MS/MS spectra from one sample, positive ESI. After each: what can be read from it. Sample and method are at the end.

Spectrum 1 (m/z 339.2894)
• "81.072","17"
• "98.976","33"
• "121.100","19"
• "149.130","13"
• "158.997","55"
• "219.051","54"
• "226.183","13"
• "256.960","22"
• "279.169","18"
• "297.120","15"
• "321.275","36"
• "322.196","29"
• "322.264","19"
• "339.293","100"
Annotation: Best ion formula, uncertain: C21H39O3+. This scan alone may not settle the call. Retention time: 73 s.

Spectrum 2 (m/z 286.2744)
• "109.102","8" "C8H13+"
• "123.116","8" "C9H15+"
• "127.112","4" "C8H15O+"
• "137.131","7"
• "149.134","7" "C11H17+"
• "163.142","4"
• "177.162","5"
• "191.177","11"
• "195.137","14"
• "233.226","8" "C17H29+ (2 H2O + NH3 lost)"
• "251.200","5"
• "269.212","26"
• "269.247","100" "C17H33O2+ (NH3 lost)"
• "286.270","9"
Annotation: Best ion formula, uncertain: C17H36NO2+. Another ion of the same compound would help confirm this. Estimated probability 0.73. Retention time: 65 s.

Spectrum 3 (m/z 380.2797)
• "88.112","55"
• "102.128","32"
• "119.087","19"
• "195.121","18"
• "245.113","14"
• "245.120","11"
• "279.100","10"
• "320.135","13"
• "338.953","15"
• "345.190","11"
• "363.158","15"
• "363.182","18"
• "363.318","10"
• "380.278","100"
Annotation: Best ion formula, uncertain: C22H38NO4+. Retention time: 61 s.

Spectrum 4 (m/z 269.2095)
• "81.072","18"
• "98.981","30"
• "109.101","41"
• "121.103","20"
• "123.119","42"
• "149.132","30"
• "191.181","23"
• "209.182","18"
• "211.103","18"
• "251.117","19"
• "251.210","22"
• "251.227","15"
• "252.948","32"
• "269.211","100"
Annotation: Not annotated. Retention time: 57 s.

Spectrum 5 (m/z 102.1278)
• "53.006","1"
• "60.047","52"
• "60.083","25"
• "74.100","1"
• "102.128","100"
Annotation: Best ion formula, uncertain: C6H16N+. Retention time: 55 s.

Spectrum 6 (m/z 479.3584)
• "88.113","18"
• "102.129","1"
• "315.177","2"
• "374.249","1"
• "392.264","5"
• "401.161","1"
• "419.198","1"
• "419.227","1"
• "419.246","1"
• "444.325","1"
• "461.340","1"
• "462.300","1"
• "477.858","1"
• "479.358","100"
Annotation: Small ions: 102.129 C6H16N+, 88.113 C5H14N+. Retention time: 54 s.

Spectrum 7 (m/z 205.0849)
• "91.055","6" "C7H7+"
• "127.954","11"
• "145.055","27"
• "149.023","100" "C8H5O3+ (C4H8 lost)"
• "188.104","13"
Annotation: Best ion formula, uncertain: C12H13O3+. Estimated probability 0.60. Retention time: 68 s.

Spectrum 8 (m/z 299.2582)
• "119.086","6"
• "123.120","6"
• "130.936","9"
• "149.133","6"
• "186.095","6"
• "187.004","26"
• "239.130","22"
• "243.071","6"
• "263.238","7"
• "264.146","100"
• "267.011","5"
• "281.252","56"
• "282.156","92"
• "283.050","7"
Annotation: The ion is C18H35O3+. This scan alone may not settle the call. Some main peaks are unassigned, so the spectrum may be mixed. Retention time: 55 s.

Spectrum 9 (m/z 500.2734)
• "88.114","7"
• "100.111","5" "C6H14N+"
• "161.140","2"
• "285.220","3" "C20H29O+"
• "337.278","8"
• "359.260","27" "C23H35O3+"
• "374.946","4"
• "374.964","4"
• "374.976","6"
• "441.250","3"
• "457.222","16"
• "482.262","5"
• "483.249","5" "C25H40O7P+ (NH3 lost)"
• "500.276","100" "precursor"
Annotation: Tentatively the lipid LPE 20:5 (C25H42NO7P, [M+H]+). This scan alone may not settle the call. Estimated probability 0.70. Retention time: 69 s.

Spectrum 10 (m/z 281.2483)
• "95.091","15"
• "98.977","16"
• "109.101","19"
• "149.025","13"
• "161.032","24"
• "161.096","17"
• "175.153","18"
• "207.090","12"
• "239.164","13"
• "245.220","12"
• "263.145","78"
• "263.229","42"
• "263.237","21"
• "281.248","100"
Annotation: Best ion formula, uncertain: C18H33O2+. This scan alone may not settle the call. Retention time: 60 s.

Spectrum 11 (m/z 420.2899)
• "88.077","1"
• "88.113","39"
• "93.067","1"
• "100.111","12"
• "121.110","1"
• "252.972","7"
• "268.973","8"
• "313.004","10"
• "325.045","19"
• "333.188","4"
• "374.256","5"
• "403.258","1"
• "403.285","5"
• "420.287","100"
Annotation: Small ions: 100.111 C6H14N+, 88.113 C5H14N+. Retention time: 67 s.

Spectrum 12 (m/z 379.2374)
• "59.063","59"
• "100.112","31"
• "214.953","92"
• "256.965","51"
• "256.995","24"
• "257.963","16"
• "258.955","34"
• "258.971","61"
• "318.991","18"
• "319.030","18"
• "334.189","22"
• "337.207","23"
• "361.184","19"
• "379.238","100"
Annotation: The ion is C24H31N2O2+. Another ion of the same compound would help confirm this. Retention time: 66 s.

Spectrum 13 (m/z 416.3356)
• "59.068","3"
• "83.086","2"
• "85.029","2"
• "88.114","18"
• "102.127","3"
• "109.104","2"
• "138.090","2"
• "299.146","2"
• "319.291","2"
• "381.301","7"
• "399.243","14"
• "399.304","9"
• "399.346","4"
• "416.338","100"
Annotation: Mass differences fit H2O + NH3 to 381.301. Small ions: 102.127 C6H16N+, 85.029 C4H5O2+, 83.086 C6H11+. Retention time: 63 s.

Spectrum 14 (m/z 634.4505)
• "89.063","1"
• "133.086","3" "C6H13O3+"
• "165.090","1" "C10H13O2+"
• "177.111","1" "C8H17O4+"
• "247.207","3" "C17H27O+"
• "291.231","6" "C19H31O2+"
• "335.262","2"
• "491.287","3" "C24H43O10+"
• "515.136","1"
• "516.140","1"
• "518.232","1"
• "574.269","5"
• "617.423","19" "C33H61O10+ (NH3 lost)"
• "634.451","100" "precursor"
Annotation: [M+NH4]+ of C33H60O10; best candidate, uncertain: Nonoxynol-9, CCCCCCCCCc1ccc(OCCOCCOCCOCCOCCOCCOCCOCCOCCO)cc1. Class: Phenol ethers. Estimated probability 0.62. Retention time: 78 s.
Ranked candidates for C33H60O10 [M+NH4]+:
Nonoxynol-9, CCCCCCCCCc1ccc(OCCOCCOCCOCCOCCOCCOCCOCCOCCO)cc1: 62%
CCC(C)CCC(CC)c1ccc(OCCOCCOCCOCCOCCOCCOCCOCCOCCO)cc1: 7%
CCC(C)CC(C)(CC)c1ccc(OCCOCCOCCOCCOCCOCCOCCOCCOCCO)cc1: 6%
CCCCCCC(C)(C)c1ccc(OCCOCCOCCOCCOCCOCCOCCOCCOCCO)cc1: 4%
other: 21%

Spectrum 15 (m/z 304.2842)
• "57.071","2" "C4H9+"
• "74.056","2"
• "88.113","2" "C5H14N+"
• "91.055","2" "C7H7+"
• "113.059","5" "C6H9O2+"
• "122.083","1"
• "123.078","2"
• "175.010","2"
• "212.236","4" "C14H30N+ (C3H8O3 lost)"
• "256.263","11" "C16H34NO+ (CH4O2 lost)"
• "262.180","2"
• "269.217","1"
• "287.155","3"
• "304.286","100" "precursor"
Annotation: Best ion formula, uncertain: C17H38NO3+. Estimated probability 0.54. Retention time: 58 s.

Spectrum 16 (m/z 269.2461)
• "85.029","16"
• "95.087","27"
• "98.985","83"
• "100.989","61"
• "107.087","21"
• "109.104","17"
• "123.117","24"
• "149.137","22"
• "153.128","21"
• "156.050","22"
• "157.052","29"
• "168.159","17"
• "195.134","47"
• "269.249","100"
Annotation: Best ion formula, uncertain: C17H33O2+. This scan alone may not settle the call. Retention time: 68 s.

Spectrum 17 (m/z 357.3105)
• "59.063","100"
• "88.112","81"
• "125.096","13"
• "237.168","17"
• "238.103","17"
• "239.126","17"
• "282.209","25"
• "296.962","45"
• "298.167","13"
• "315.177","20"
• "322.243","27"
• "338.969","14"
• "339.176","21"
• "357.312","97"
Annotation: Small ions: 88.112 C5H14N+. Retention time: 61 s.

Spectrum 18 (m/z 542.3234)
• "86.097","1" "C5H12N+"
• "104.107","3" "C5H14NO+"
• "125.001","1"
• "146.981","3" "C2H5NaO4P+"
• "184.072","11"
• "337.273","4"
• "359.263","1"
• "483.244","14"
• "524.309","5" "C26H48NNaO6P+ (H2O lost)"
• "540.592","1"
• "542.321","100" "precursor"
Annotation: Best ion formula, uncertain: C26H50NNaO7P+. Class: Glycerophospholipids. Estimated probability 0.87. Retention time: 67 s.

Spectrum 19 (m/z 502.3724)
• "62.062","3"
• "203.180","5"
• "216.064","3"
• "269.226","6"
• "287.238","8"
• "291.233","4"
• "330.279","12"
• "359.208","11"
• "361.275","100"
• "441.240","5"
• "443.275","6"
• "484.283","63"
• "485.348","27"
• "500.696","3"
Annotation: Best ion formula, uncertain: C27H52NO7+. This scan alone may not settle the call. Retention time: 84 s.

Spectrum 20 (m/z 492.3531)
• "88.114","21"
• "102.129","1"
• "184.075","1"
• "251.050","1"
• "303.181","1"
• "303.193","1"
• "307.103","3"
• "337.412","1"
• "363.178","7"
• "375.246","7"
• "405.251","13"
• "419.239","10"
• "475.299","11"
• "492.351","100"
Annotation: Small ions: 102.129 C6H16N+, 88.114 C5H14N+. Retention time: 73 s.

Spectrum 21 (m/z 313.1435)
• "65.041","8"
• "91.056","76" "C7H7+"
• "98.982","9"
• "100.085","4"
• "121.032","8"
• "123.079","3"
• "149.023","100" "C8H5O3+"
• "181.156","4"
• "205.083","20"
• "205.097","3"
• "253.181","5"
• "296.191","3"
• "310.964","5"
• "313.142","29" "precursor"
Annotation: Likely Benzyl butyl phthalate, CCCCOC(=O)c1ccccc1C(=O)OCc1ccccc1 or a close isomer (C19H20O4, [M+H]+). Class: Benzene and substituted derivatives. This scan alone may not settle the call. Estimated probability 0.79. Retention time: 61 s.
Ranked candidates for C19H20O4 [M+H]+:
Benzyl butyl phthalate, CCCCOC(=O)c1ccccc1C(=O)OCc1ccccc1: 79%
other: 21%

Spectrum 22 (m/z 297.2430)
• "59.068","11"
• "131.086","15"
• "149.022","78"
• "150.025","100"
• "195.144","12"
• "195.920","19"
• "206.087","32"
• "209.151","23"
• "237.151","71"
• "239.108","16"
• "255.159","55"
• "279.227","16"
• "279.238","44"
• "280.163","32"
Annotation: The ion is C18H33O3+. This scan alone may not settle the call. Some main peaks are unassigned, so the spectrum may be mixed. Retention time: 66 s.

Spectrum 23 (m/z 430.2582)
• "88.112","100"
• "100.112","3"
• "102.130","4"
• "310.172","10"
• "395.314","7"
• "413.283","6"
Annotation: Small ions: 88.112 C5H14N+. Formula candidates: C25H36NO5+ (score 0.33, explains 60%). Retention time: 56 s.

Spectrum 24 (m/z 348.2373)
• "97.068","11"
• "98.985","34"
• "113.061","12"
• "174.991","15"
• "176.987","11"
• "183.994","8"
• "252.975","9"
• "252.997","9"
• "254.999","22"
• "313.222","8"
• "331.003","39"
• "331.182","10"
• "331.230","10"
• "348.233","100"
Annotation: Small ions: 113.061 C6H9O2+. Retention time: 58 s.

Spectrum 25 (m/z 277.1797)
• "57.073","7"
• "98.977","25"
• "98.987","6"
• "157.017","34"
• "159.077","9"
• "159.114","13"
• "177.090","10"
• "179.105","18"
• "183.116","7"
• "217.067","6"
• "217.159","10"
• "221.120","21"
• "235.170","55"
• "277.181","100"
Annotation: Mass differences fit C2H2O to 235.170, C4H8 to 221.120, C2H4O2 to 217.159. Retention time: 60 s.

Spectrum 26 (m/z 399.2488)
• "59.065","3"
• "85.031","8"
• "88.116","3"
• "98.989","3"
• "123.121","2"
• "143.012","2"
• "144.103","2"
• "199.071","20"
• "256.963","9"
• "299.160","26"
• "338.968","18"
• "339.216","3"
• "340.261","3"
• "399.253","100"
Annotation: The ion is C18H40O7P+. This scan alone may not settle the call. Retention time: 69 s.

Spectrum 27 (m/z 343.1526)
• "77.041","2"
• "88.118","2"
• "105.035","36" "C7H5O+"
• "163.076","100" "C10H11O2+"
• "241.984","3"
• "298.275","2"
• "308.288","3"
• "343.151","17" "precursor"
Annotation: [M+H]+ of C20H22O5; best candidate, uncertain: Di(propylene glycol) dibenzoate, CC(COCC(C)OC(=O)c1ccccc1)OC(=O)c1ccccc1. Class: Benzene and substituted derivatives. Estimated probability 0.68. Retention time: 55 s.
Ranked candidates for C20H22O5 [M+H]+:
Di(propylene glycol) dibenzoate, CC(COCC(C)OC(=O)c1ccccc1)OC(=O)c1ccccc1: 68%
2-(2-benzoyloxypropoxy)propyl benzoate, CC(COC(=O)c1ccccc1)OCC(C)OC(=O)c1ccccc1: 9%
3-(3-benzoyloxypropoxy)propyl benzoate, O=C(OCCCOCCCOC(=O)c1ccccc1)c1ccccc1: 8%
2-(1-benzoyloxypropan-2-yloxy)propyl benzoate, CC(COC(=O)c1ccccc1)OC(C)COC(=O)c1ccccc1: 8%
other: 7%

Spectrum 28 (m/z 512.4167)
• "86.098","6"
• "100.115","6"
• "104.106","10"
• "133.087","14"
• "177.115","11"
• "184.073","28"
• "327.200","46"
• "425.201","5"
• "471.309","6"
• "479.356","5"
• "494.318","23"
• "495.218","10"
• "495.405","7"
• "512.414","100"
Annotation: Small ions: 104.106 C5H14NO+, 86.098 C5H12N+. Commonly read as 104.106 (choline), though other structures fit. Retention time: 71 s.

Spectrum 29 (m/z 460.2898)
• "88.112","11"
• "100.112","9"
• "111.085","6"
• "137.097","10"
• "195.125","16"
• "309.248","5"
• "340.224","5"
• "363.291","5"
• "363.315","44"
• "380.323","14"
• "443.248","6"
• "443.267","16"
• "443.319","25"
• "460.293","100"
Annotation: Best ion formula, uncertain: C20H46NO8S+. This scan alone may not settle the call. Retention time: 54 s.

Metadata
Organism or sample type: Mus musculus
Genotype: db/db
Health: diabetic
Material: plasma
Enos background: +/+
Dataset: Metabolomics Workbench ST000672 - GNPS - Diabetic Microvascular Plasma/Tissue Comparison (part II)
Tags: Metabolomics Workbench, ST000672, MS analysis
